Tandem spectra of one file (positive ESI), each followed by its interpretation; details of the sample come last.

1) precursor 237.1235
72.0411 10
103.0544 61 C8H7+
119.0406 16
120.0804 100 C8H10N+
121.0846 21
126.0550 12 C6H8NO2+
130.0657 15
147.0496 16
156.9845 17
171.1030 15
Likely formula C12H16N2O3 ([M+H]+, ion C12H17N2O3+). Estimated probability 0.71. Elutes at 88 s.

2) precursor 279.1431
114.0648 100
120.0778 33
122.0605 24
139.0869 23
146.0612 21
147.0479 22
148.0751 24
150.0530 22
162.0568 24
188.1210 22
Small ions: 139.0869 C7H11N2O+, 122.0605 C7H8NO+, 114.0648 C4H8N3O+. No formula scored well. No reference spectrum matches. Elutes at 91 s.

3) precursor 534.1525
97.0264 44 C3H3N3O+•
136.0608 100
137.0626 12
143.0818 12 C6H11N2O2+
146.0649 7
174.0573 7
225.0976 8
226.0455 9
237.0585 10
250.0921 29
Tentative composition C21H25N7O8P+. A better scan would help confirm this. Estimated probability 0.73. Elutes at 92 s.
Structure candidates for C21H24N7O8P [M+H]+, most likely first: Tryptophanyl-5'amp, Nc1ncnc2c1ncn2C1OC(COP(=O)(O)OC(=O)C(N)Cc2c[nH]c3ccccc23)C(O)C1O 25% | Nc1ncnc2c1ncn2C1OC(COP(=O)(O)O)C(OC(=O)C(N)Cc2c[nH]c3ccccc23)C1O 6% | not listed 69%

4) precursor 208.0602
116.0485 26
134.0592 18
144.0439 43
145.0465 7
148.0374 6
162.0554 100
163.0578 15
Composition C10H10NO4+; not identified further. A better scan would help confirm this. Elutes at 102 s.

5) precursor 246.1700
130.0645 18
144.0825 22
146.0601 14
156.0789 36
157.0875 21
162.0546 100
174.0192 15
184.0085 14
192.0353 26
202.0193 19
No formula scored well. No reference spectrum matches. Elutes at 102 s.

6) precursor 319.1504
132.0419 11 C6H4N4+•
150.0569 21
162.0546 20 C9H8NO2+
231.0771 25
233.1368 11
259.1170 42 C13H15N4O2+
277.1298 100 C13H17N4O3+
278.1302 18
284.1129 28 C14H14N5O2+
302.1249 25 C14H16N5O3+
Tentative composition C14H19N6O3+. A better scan would help confirm this. Estimated probability 0.71. Elutes at 103 s.

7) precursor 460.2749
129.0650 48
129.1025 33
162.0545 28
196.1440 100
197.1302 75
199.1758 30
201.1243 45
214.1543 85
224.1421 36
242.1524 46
Small ions: 129.1025 C6H13N2O+, 129.0650 C5H9N2O2+. No formula scored well. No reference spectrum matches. Elutes at 111 s.

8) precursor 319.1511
140.0828 12
150.0556 15
231.0748 43 C12H11N2O3+
257.0981 13
259.1186 41 C13H15N4O2+
277.1291 100 C13H17N4O3+
278.1309 12
284.1115 28 C14H14N5O2+
302.1223 22 C14H16N5O3+
319.1523 15 C14H19N6O3+ precursor
Likely formula C14H18N6O3 ([M+H]+, ion C14H19N6O3+). Estimated probability 0.75. Elutes at 113 s.

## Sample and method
Sample origin: Mus musculus
Acquired on: maXis
Preparation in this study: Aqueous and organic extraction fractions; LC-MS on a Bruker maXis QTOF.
Extract: aqueous
Title: Mouse dataset
